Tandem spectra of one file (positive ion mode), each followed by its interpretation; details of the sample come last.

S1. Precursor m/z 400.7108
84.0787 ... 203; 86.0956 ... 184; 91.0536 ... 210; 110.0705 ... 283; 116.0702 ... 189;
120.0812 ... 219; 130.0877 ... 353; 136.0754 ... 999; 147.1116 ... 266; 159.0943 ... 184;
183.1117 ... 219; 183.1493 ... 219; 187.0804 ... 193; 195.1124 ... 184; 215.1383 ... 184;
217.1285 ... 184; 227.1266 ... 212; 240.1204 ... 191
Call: Low-mass fragments fit 120.0812 C8H10N+, 116.0702 C5H10NO2+, 86.0956 C5H12N+. Often a marker: 120.0812 (phenylalanine immonium), 86.0956 (leucine or isoleucine immonium); isomers are possible. Elutes at 2.0 min.

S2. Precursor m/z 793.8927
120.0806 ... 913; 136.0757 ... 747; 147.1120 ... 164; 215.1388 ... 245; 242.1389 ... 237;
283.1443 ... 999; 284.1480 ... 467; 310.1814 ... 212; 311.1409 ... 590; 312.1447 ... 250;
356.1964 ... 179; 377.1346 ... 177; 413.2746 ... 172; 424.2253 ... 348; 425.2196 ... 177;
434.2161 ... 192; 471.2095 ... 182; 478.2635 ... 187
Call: Low-mass fragments fit 147.1120 C6H15N2O2+, 120.0806 C8H10N+. Often a marker: 120.0806 (phenylalanine immonium); isomers are possible. Elutes at 2.1 min.

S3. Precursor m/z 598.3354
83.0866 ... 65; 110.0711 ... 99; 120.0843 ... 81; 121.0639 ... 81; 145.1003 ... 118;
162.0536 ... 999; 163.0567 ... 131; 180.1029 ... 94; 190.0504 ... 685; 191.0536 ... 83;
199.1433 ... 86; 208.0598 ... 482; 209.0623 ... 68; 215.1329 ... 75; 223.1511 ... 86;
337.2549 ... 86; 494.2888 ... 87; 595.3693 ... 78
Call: Low-mass fragments fit 83.0866 C6H11+. Elutes at 2.9 min.

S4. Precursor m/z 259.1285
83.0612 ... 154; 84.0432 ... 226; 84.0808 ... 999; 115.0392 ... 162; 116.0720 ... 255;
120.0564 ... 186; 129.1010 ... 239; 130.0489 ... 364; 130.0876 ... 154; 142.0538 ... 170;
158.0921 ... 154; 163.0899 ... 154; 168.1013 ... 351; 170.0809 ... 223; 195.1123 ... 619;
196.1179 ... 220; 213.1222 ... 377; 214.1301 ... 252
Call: C11H19N2O5+; most likely C11H18N2O5 as [M+H]+. No structure assigned. Likely class: Carboxylic acids and derivatives. Elutes at 0.4 min.
Assigned peaks: 83.0612 = C4H7N2+; 84.0432 = C4H6NO+; 84.0808 = C5H10N+; 115.0392 = C5H7O3+; 120.0564 = C8H8O+•; 130.0489 = C5H8NO3+; 168.1013 = C9H14NO2+; 170.0809 = C8H12NO3+; 195.1123 = C10H15N2O2+; 213.1222 = C10H17N2O3+
Candidates for C11H18N2O5 [M+H]+, with the chance of each: Pyrosaccharopine, NC(CCCCN1C(=O)CCC1C(=O)O)C(=O)O 0.21; gamma-L-Glutamyl-L-pipecolic acid, NC(CCC(=O)N1CCCCC1C(=O)O)C(=O)O 0.03; O=C(O)CCC(NC1CCCCNC1=O)C(=O)O (in silico) 0.03; none of these 0.73

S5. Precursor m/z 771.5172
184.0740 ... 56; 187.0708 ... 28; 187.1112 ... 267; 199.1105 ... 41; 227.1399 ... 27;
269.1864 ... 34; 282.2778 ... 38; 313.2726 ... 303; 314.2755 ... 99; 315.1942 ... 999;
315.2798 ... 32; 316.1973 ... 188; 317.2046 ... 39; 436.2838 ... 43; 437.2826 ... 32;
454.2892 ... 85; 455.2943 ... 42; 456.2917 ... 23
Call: Ion formula probably C42H76O10P+. Elutes at 3.5 min.
Assigned peaks: 187.1112 = C13H15O+; 313.2726 = C19H37O3+

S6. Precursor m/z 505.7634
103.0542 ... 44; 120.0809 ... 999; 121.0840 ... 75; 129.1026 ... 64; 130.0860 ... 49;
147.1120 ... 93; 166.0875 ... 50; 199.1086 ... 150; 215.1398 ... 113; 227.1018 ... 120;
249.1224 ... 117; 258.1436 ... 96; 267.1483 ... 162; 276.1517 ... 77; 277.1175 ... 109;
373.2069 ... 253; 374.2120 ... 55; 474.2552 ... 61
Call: Low-mass fragments fit 147.1120 C6H15N2O2+, 120.0809 C8H10N+. Often a marker: 120.0809 (phenylalanine immonium); isomers are possible. Elutes at 2.0 min.

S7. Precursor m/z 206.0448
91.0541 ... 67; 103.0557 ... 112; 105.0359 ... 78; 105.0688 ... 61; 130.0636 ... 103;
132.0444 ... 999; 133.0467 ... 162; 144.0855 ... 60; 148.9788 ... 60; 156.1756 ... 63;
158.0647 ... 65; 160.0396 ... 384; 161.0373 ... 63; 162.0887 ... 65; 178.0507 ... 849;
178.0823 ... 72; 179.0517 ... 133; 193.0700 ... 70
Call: C10H8NO4+; most likely C10H7NO4 as [M+H]+. No structure assigned. A better scan would help confirm this. Elutes at 1.5 min.
Assigned peaks: 91.0541 = C7H7+; 132.0444 = C8H6NO+; 160.0396 = C9H6NO2+; 178.0507 = C9H8NO3+
Candidates for C10H7NO4 [M+H]+, with the chance of each: xanthurenic acid, O=C(O)c1cc(O)c2cccc(O)c2n1 0.21; 3-hydroxykynurenic acid, O=C(O)c1[nH]c2ccccc2c(=O)c1O 0.03; none of these 0.76

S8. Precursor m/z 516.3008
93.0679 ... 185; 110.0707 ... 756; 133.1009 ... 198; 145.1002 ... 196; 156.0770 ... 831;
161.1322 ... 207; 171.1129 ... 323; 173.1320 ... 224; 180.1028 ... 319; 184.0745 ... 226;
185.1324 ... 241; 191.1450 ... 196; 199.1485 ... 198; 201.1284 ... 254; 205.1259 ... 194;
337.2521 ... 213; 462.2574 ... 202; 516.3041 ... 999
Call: Low-mass fragments fit 161.1322 C12H17+, 133.1009 C10H13+, 110.0707 C5H8N3+. Often a marker: 110.0707 (histidine immonium); isomers are possible. Elutes at 2.3 min.

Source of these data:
Sample origin: Mus musculus
Mass spectrometer: impact
This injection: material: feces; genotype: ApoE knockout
Dataset: ApoE-Knockout Mice Hypoxia Antibiotics
Accession: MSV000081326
